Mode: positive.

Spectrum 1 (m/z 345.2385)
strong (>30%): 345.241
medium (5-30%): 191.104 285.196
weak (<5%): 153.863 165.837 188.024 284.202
Tentative composition C18H29N6O+. It comes off at 341 s.

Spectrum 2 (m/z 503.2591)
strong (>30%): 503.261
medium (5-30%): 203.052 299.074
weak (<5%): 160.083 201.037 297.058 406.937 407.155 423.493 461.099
Tentative composition C26H40NaO8+. It comes off at 350 s.
Assigned peaks: 201.037 C6H10NaO6+ | 203.052 C6H12NaO6+ | 297.058 C11H14NaO8+ | 299.074 C11H16NaO8+ | 503.261 C26H40NaO8+ precursor
Chance of each structure for C26H40O8 [M+Na]+: C=C1CC23CC1CCC2C(=C)C1CC(OC2OC(CO)C(O)C(O)C2O)C(C)(C)C1(O)C(O)C3 (0.11) | not listed (0.89)

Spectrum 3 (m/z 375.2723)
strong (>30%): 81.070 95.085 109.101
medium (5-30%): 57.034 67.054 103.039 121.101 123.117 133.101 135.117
Tentative composition C20H39O6+. It comes off at 352 s.
Assigned peaks: 57.034 C3H5O+ | 67.054 C5H7+ | 81.070 C6H9+ | 95.085 C7H11+ | 103.039 C4H7O3+ | 109.101 C8H13+ | 121.101 C9H13+ | 123.117 C9H15+ | 133.101 C10H13+ | 135.117 C10H15+

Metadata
Species: Ursus arctos
Instrument: Q Exactive
Preparation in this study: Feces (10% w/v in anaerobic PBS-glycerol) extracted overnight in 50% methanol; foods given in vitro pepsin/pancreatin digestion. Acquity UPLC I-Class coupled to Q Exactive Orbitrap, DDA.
Material: feces
Extract: 50% methanol
Method: LC-MS/MS, Q Exactive, DDA
Title: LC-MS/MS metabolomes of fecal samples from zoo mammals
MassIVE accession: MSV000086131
